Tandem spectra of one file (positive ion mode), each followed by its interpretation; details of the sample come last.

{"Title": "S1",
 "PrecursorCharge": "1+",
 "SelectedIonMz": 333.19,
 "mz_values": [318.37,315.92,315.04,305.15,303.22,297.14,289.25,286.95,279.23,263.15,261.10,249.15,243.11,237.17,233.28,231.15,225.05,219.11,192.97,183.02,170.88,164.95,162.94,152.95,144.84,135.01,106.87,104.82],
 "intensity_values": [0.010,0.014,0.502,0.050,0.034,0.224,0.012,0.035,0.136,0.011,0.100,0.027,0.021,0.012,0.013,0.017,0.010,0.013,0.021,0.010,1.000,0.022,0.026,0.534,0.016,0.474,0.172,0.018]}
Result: Best ion formula, uncertain: C12H25N6O5+. This spectrum alone may not be enough to confirm it. Eluted at 2832 s. Energy setting: 35.

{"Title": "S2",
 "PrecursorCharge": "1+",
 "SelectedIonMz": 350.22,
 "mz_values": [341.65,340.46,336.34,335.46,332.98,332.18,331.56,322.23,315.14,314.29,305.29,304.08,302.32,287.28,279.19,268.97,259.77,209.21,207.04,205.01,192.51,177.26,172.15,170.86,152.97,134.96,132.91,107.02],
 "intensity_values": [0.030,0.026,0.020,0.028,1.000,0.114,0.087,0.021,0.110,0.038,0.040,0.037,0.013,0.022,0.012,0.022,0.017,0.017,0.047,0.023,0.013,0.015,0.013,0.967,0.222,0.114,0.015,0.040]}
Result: Best ion formula, uncertain: C16H32NO7+. This spectrum alone may not be enough to confirm it. Eluted at 2836 s. Energy setting: 35.

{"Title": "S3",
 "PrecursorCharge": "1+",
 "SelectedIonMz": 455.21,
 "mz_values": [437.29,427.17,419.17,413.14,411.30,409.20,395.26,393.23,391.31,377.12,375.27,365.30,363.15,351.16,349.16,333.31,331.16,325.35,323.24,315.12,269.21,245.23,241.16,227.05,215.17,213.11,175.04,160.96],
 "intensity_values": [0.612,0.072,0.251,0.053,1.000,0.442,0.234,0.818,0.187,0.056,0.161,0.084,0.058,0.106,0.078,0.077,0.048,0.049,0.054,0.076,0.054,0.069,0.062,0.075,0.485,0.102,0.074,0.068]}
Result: Best ion formula, uncertain: C26H31O7+. This spectrum alone may not be enough to confirm it. Eluted at 2860 s. Energy setting: 35.

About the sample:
The study covers: Daucus carota, Capsicum annuum, Malus pumila, Brassica oleracea var. italica
Instrument: LTQ-FT (Thermo Fisher Scientific)
Sample: tissue: peeled fruit; organism: Citrus sinensis; isolate: KDRI2022_SE62_KP011
Dataset: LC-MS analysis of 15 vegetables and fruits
